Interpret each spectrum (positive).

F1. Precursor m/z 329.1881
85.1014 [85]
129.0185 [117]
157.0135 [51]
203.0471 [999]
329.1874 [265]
Tentative composition C17H30O4P+. Confidence 0.61. Elutes at 10.8 min.
Candidates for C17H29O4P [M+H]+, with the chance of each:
  CCCCCCCCCc1ccc(OP(=O)(OC)OC)cc1 (in silico) 0.15
  other 0.85

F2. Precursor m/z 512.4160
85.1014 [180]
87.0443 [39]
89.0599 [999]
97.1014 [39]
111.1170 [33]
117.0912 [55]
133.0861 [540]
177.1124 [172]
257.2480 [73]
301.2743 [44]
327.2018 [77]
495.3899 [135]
[M+NH4]+ of C26H54O8; probably Dodecylheptaglycol, CCCCCCCCCCCCOCCOCCOCCOCCOCCOCCOCCO or a near isomer. Confidence 0.70. Elutes at 10.8 min.
Candidates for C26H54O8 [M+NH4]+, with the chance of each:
  Dodecylheptaglycol, CCCCCCCCCCCCOCCOCCOCCOCCOCCOCCOCCO 0.70
  other 0.30

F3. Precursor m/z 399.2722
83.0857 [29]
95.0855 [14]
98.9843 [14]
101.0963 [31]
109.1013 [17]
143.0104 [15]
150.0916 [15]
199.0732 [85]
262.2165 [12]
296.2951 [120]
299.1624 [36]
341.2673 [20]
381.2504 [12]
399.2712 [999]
Ion C20H40NaO6+, likely [M+Na]+ of C20H40O6; structure open. Another ion of the same compound would help confirm this. Confidence 0.86. Elutes at 10.9 min.

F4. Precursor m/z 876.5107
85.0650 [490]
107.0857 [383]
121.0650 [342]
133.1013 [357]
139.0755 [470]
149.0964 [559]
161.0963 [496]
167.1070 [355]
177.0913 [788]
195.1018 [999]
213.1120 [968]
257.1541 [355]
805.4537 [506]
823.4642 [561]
[M+NH4]+ of C47H70O14; a weak lead is CC1=CC(C)CC2(C)CCC(O2)C23CCC(C)(CC(O2)C2OC(C)(CC2=O)C2OC4(CCCC(O4)C(C)C(=O)OC4CC(C5(O)OCCC(C)C5O)OC4C=C1)CCC2O)O3 or something close to it. Confidence 0.51. Elutes at 10.9 min.

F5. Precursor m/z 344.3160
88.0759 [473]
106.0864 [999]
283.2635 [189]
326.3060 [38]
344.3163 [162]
[M+H]+ of C20H41NO3; probably N,N-bis(2-hydroxyethyl)hexadecanamide, CCCCCCCCCCCCCCCC(=O)N(CCO)CCO or a near isomer. Class: Fatty Acyls. Confidence 0.78. Elutes at 10.9 min.
Candidates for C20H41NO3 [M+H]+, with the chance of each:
  N,N-bis(2-hydroxyethyl)hexadecanamide, CCCCCCCCCCCCCCCC(=O)N(CCO)CCO 0.78
  other 0.22

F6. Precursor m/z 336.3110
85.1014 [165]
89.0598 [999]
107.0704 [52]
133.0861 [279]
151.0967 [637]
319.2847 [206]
[M+NH4]+ of C18H38O4; probably Triethylene Glycol Monododecyl Ether, CCCCCCCCCCCCOCCOCCOCCO or a near isomer. Confidence 0.72. Elutes at 10.9 min.
Candidates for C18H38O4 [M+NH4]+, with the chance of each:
  Triethylene Glycol Monododecyl Ether, CCCCCCCCCCCCOCCOCCOCCO 0.72
  2-[2-[2-(10-methylundecoxy)ethoxy]ethoxy]ethanol, CC(C)CCCCCCCCCOCCOCCOCCO 0.06
  2-[2-[2-(3-methylundecoxy)ethoxy]ethoxy]ethanol, CCCCCCCCC(C)CCOCCOCCOCCO 0.05
  2-[2-[2-(9-methylundecoxy)ethoxy]ethoxy]ethanol, CCC(C)CCCCCCCCOCCOCCOCCO 0.04
  2-[2-[2-(5-methylundecoxy)ethoxy]ethoxy]ethanol, CCCCCCC(C)CCCCOCCOCCOCCO 0.03
  other 0.10

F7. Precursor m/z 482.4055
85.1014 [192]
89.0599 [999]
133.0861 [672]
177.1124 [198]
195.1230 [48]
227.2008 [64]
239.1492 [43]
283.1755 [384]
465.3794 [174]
Ion C25H56NO7+, likely [M+NH4]+ of C25H52O7; structure open. Class: Organooxygen compounds. Confidence 0.90. Elutes at 11.0 min.
Candidates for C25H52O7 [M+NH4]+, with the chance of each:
  CCCCCCCCCCCCCOCCOCCOCCOCCOCCOCCO 0.28
  CCCCCCCCCCCC(C)OCCOCCOCCOCCOCCOCCO (in silico) 0.06
  other 0.66

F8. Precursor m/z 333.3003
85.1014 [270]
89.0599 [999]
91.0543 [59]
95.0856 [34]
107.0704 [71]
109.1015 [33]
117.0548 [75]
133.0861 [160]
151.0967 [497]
[M+H]+ of C19H40O4; a weak lead is 2-[2-(2-tridecoxyethoxy)ethoxy]ethanol, CCCCCCCCCCCCCOCCOCCOCCO or something close to it. Confidence 0.61. Elutes at 11.0 min.
Candidates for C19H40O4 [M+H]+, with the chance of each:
  2-[2-(2-tridecoxyethoxy)ethoxy]ethanol, CCCCCCCCCCCCCOCCOCCOCCO 0.61
  2-[2-[2-(11-methyldodecoxy)ethoxy]ethoxy]ethanol, CC(C)CCCCCCCCCCOCCOCCOCCO 0.04
  other 0.35

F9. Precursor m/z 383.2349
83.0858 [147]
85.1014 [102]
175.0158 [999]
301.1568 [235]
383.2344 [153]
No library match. Tentative formulas, best first: C21H36O4P+ 0.39. By mass alone: 85.1014 C6H13+, 83.0858 C6H11+. Elutes at 11.1 min.

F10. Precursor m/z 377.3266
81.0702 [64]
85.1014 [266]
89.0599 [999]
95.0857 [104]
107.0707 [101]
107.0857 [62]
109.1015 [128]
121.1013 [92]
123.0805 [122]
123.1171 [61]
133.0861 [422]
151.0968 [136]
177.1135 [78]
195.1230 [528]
[M+H]+ of C21H44O5; a weak lead is 2-[2-[2-(2-tridecoxyethoxy)ethoxy]ethoxy]ethanol, CCCCCCCCCCCCCOCCOCCOCCOCCO or something close to it. Class: Organooxygen compounds. Confidence 0.60. Elutes at 11.1 min.
Candidates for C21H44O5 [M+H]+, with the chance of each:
  2-[2-[2-(2-tridecoxyethoxy)ethoxy]ethoxy]ethanol, CCCCCCCCCCCCCOCCOCCOCCOCCO 0.60
  other 0.40

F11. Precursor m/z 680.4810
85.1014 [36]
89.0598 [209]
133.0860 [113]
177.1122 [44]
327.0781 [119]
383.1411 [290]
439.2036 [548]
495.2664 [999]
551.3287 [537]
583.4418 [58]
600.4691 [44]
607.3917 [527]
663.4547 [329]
[M+NH4]+ of C42H63O4P, probably Tris(2,4-di-tert-butylphenyl)phosphate, CC(C)(C)c1ccc(OP(=O)(Oc2ccc(C(C)(C)C)cc2C(C)(C)C)Oc2ccc(C(C)(C)C)cc2C(C)(C)C)c(C(C)(C)C)c1. Confidence 0.82. Elutes at 11.1 min.
Candidates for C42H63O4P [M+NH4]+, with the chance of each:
  Tris(2,4-di-tert-butylphenyl)phosphate, CC(C)(C)c1ccc(OP(=O)(Oc2ccc(C(C)(C)C)cc2C(C)(C)C)Oc2ccc(C(C)(C)C)cc2C(C)(C)C)c(C(C)(C)C)c1 0.82
  other 0.18

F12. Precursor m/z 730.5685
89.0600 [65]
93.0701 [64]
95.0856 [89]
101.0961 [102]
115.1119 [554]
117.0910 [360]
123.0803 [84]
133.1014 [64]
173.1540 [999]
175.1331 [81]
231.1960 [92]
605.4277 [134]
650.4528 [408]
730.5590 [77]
Tentative composition C37H80NO12+. Confidence 0.56. Elutes at 11.1 min.

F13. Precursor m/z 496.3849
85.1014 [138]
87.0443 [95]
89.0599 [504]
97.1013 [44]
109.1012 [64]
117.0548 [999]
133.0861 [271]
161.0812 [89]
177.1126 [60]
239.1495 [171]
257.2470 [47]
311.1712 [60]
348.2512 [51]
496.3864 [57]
[M+NH4]+ of C25H50O8; probably CCCCCCCCCCCCOCCOCCOCCOCCOCCOCC(=O)OC or a near isomer. Confidence 0.72. Elutes at 11.1 min.
Candidates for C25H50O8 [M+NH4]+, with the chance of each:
  CCCCCCCCCCCCOCCOCCOCCOCCOCCOCC(=O)OC 0.72
  other 0.28

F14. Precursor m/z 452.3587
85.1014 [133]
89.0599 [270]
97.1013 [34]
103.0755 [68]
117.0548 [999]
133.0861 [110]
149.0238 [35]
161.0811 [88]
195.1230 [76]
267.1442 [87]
[M+NH4]+ of C23H46O7; a weak lead is CCCCCCCCCCCCOCCOCCOCCOCCOCC(=O)OC or something close to it. Confidence 0.60. Elutes at 11.2 min.
Candidates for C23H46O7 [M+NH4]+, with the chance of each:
  CCCCCCCCCCCCOCCOCCOCCOCCOCC(=O)OC 0.60
  other 0.40

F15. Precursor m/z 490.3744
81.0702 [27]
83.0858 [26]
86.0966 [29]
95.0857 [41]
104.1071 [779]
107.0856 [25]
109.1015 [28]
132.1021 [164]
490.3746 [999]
[M+H]+ of C26H51NO7; probably LDGCC 16:0, CCCCCCCCCCCCCCCC(=O)OCC(O)COC(OCC[N+](C)(C)C)C(=O)[O-] or a near isomer. Confidence 0.80. Elutes at 11.2 min.
Candidates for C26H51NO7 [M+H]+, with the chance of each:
  LDGCC 16:0, CCCCCCCCCCCCCCCC(=O)OCC(O)COC(OCC[N+](C)(C)C)C(=O)[O-] 0.80
  other 0.20

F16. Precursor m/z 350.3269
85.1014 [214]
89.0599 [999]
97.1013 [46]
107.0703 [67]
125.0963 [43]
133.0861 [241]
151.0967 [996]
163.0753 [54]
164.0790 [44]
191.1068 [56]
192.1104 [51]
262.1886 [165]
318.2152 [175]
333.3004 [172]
[M+NH4]+ of C19H40O4; a weak lead is 2-[2-(2-tridecoxyethoxy)ethoxy]ethanol, CCCCCCCCCCCCCOCCOCCOCCO or something close to it. Class: Organooxygen compounds. Confidence 0.56. Elutes at 11.2 min.
Candidates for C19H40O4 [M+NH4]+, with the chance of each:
  2-[2-(2-tridecoxyethoxy)ethoxy]ethanol, CCCCCCCCCCCCCOCCOCCOCCO 0.56
  other 0.44

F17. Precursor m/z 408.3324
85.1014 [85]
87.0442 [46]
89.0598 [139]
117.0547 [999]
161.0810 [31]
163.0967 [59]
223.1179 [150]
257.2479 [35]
[M+NH4]+ of C21H42O6; probably methyl 2-[2-[2-(2-dodecoxyethoxy)ethoxy]ethoxy]acetate, CCCCCCCCCCCCOCCOCCOCCOCC(=O)OC or a near isomer. Class: Carboxylic acids and derivatives. Confidence 0.73. Elutes at 11.2 min.
Candidates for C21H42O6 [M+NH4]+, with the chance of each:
  methyl 2-[2-[2-(2-dodecoxyethoxy)ethoxy]ethoxy]acetate, CCCCCCCCCCCCOCCOCCOCCOCC(=O)OC 0.73
  other 0.27

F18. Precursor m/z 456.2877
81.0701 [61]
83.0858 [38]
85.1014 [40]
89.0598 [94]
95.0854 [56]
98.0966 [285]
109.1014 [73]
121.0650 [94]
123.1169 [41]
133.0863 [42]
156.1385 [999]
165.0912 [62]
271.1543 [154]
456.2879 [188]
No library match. Tentative formulas, best first: C24H43NO5P+ 0.36. By mass alone: 156.1385 C9H18NO+, 121.0650 C8H9O+, 109.1014 C8H13+, 98.0966 C6H12N+, 89.0598 C4H9O2+. Elutes at 11.2 min.

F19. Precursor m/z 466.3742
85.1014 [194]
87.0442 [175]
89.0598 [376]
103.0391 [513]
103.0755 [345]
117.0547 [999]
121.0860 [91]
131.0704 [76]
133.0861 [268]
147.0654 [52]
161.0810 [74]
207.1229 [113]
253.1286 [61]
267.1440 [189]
[M+NH4]+ of C24H48O7; a weak lead is CCCCCCCCCCCCCOCCOCCOCCOCCOCC(=O)OC or something close to it. Confidence 0.59. Elutes at 11.2 min.
Candidates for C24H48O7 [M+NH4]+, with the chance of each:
  CCCCCCCCCCCCCOCCOCCOCCOCCOCC(=O)OC 0.59
  other 0.41

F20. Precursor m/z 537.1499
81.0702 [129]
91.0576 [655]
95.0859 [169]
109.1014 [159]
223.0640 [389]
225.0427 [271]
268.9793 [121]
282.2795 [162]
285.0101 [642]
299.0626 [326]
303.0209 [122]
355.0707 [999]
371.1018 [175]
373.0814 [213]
Reads as siloxane background ion. Confidence 0.95. Elutes at 11.2 min.

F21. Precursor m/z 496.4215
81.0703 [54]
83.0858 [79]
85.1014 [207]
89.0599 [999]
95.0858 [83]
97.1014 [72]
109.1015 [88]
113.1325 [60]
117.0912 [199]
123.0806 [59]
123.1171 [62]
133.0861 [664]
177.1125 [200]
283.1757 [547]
[M+NH4]+ of C26H54O7; a weak lead is 3,6,9,12,15,18-Hexaoxadotriacontan-1-ol, CCCCCCCCCCCCCCOCCOCCOCCOCCOCCOCCO or something close to it. Class: Organooxygen compounds. Confidence 0.51. Elutes at 11.2 min.
Candidates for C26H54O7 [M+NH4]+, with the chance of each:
  3,6,9,12,15,18-Hexaoxadotriacontan-1-ol, CCCCCCCCCCCCCCOCCOCCOCCOCCOCCOCCO 0.44
  other 0.56

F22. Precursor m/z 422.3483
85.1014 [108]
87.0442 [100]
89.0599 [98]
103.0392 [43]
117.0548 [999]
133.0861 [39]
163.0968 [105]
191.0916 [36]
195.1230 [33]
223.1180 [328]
[M+NH4]+ of C22H44O6; a weak lead is methyl 2-[2-[2-(2-tridecoxyethoxy)ethoxy]ethoxy]acetate, CCCCCCCCCCCCCOCCOCCOCCOCC(=O)OC or something close to it. Class: Carboxylic acids and derivatives. Confidence 0.62. Elutes at 11.2 min.
Candidates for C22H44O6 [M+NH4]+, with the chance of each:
  methyl 2-[2-[2-(2-tridecoxyethoxy)ethoxy]ethoxy]acetate, CCCCCCCCCCCCCOCCOCCOCCOCC(=O)OC 0.62
  other 0.38

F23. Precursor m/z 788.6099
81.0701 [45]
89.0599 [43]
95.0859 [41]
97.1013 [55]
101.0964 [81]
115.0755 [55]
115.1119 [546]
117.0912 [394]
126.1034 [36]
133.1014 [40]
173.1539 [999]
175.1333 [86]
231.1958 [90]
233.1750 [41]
Ion C40H86NO13+, likely [M+NH4]+ of C40H82O13; structure open. Confidence 0.86. Elutes at 11.3 min.
Candidates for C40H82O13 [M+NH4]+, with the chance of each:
  CCCCOCC(C)OCC(C)OCC(C)OCC(C)OCC(C)OCC(C)OCC(C)OCC(C)OCC(C)OCC(C)OCC(C)OCC(C)O 0.49
  CCCCOC(C)COC(C)COC(C)COC(C)COC(C)COC(C)COC(C)COC(C)COC(C)COC(C)COC(C)COC(C)CO 0.15
  other 0.36

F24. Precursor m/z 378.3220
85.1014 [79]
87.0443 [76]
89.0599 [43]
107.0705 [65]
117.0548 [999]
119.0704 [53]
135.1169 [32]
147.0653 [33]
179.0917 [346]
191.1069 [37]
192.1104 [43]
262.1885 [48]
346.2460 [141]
[M+NH4]+ of C20H40O5; a weak lead is methyl 2-[2-(2-tridecoxyethoxy)ethoxy]acetate, CCCCCCCCCCCCCOCCOCCOCC(=O)OC or something close to it. Confidence 0.52. Elutes at 11.3 min.
Candidates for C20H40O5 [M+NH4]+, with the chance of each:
  methyl 2-[2-(2-tridecoxyethoxy)ethoxy]acetate, CCCCCCCCCCCCCOCCOCCOCC(=O)OC 0.52
  other 0.48

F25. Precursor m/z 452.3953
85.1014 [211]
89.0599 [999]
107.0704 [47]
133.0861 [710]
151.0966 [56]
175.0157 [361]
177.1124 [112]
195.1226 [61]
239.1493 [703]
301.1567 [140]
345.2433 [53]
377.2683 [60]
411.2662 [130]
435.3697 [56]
[M+NH4]+ of C24H50O6; a weak lead is CCCCCCCCCCCCCCOCCOCCOCCOCCOCCO or something close to it. Class: Organooxygen compounds. Confidence 0.52. Elutes at 11.3 min.
Candidates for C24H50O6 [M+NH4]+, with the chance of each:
  CCCCCCCCCCCCCCOCCOCCOCCOCCOCCO 0.42
  other 0.58

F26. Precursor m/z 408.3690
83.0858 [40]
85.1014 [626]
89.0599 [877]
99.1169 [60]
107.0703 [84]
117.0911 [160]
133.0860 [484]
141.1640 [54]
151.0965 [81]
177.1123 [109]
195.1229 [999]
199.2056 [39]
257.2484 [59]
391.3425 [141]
[M+NH4]+ of C22H46O5; a weak lead is 2-[2-[2-(2-tetradecoxyethoxy)ethoxy]ethoxy]ethanol, CCCCCCCCCCCCCCOCCOCCOCCOCCO or something close to it. Confidence 0.51. Elutes at 11.3 min.
Candidates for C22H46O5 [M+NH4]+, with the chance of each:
  CCCCCCCCCCOCC(C)OCC(C)OCC(C)OCC(C)O 0.25
  2-[2-[2-(2-tetradecoxyethoxy)ethoxy]ethoxy]ethanol, CCCCCCCCCCCCCCOCCOCCOCCOCCO 0.14
  1-[2-[2-[2-(2-butoxyethoxy)ethoxy]ethoxy]ethoxy]decane, CCCCCCCCCCOCCOCCOCCOCCOCCCC 0.10
  other 0.51

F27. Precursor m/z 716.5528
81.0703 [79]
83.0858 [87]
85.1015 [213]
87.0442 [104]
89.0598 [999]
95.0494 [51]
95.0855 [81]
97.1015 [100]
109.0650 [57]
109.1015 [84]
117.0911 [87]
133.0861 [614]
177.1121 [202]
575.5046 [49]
[M+NH4]+ of C36H74O12; a weak lead is CCCCCCCCCCCCCCOCCOCCOCCOCCOCCOCCOCCOCCOCCOCCOCCO or something close to it. Confidence 0.66. Elutes at 11.3 min.
Candidates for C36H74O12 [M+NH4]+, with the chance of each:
  CCCCCCCCCCCCCCOCCOCCOCCOCCOCCOCCOCCOCCOCCOCCOCCO 0.66
  other 0.34

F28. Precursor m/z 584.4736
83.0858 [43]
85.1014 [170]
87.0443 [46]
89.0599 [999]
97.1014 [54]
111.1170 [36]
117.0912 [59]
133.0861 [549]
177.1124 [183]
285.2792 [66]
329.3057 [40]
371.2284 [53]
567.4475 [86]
[M+NH4]+ of C30H62O9; a weak lead is CCCCCCCCCCCCCCOCCOCCOCCOCCOCCOCCOCCOCCO or something close to it. Class: Organooxygen compounds. Confidence 0.53. Elutes at 11.3 min.
Candidates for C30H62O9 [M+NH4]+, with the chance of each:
  CCCCCCCCCCCCCCOCCOCCOCCOCCOCCOCCOCCOCCO 0.45
  other 0.55

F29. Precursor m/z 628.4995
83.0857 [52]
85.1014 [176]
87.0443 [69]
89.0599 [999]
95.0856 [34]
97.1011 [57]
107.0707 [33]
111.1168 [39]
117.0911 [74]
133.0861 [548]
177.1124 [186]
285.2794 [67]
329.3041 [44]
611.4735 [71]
Ion C32H70NO10+, likely [M+NH4]+ of C32H66O10; structure open. Confidence 0.95. Elutes at 11.3 min.
Candidates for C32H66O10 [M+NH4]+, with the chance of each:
  CCCCCCCCCCCCCCOCCOCCOCCOCCOCCOCCOCCOCCOCCO 0.30
  other 0.70

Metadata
Source given for the study: environmental samples
Mass spectrometer: Q Exactive
Preparation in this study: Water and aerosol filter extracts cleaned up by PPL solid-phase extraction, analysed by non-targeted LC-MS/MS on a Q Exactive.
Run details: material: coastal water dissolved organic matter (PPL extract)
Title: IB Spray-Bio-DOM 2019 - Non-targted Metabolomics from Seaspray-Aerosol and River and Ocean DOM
